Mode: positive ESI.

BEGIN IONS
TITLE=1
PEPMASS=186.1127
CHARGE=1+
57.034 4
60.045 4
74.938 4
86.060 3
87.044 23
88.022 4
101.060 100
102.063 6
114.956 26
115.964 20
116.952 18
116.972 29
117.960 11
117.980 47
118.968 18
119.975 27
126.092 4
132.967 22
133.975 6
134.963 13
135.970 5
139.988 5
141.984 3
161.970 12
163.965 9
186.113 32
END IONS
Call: Tentative composition C9H16NO3+. Much of the strong signal is not assigned to this ion. Eluted at 5.9 min.

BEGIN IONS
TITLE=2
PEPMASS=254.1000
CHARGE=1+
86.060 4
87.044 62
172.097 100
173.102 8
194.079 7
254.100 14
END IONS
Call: [M+Na]+ of C10H17NO5; best candidate, uncertain: 2-[acetyl(2-acetyloxyethyl)amino]ethyl acetate, CC(=O)OCCN(CCOC(C)=O)C(C)=O. Likely class: Carboxylic acids and derivatives. Eluted at 5.9 min.
Chance of each structure for C10H17NO5 [M+Na]+: 0.65 2-[acetyl(2-acetyloxyethyl)amino]ethyl acetate, CC(=O)OCCN(CCOC(C)=O)C(C)=O | 0.35 none of these
Peak assignments: 86.060 C4H8NO+ | 87.044 C4H7O2+ | 172.097 C8H14NO3+ | 194.079 C8H13NNaO3+ | 254.100 C10H17NNaO5+ precursor

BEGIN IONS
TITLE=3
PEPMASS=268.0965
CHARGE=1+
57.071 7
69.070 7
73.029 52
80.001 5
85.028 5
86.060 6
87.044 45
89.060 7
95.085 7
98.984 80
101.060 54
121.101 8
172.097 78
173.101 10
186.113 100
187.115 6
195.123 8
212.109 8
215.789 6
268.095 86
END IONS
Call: Tentative composition C16H14NO3+. The call may need more than this one scan. Much of the strong signal is not assigned to this ion. Eluted at 5.9 min.

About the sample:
Source: Homo sapiens
Acquired on: Q Exactive
Method: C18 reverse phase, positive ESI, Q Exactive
Run type: standard
Extract: ethanol-water (9:1)
Accession: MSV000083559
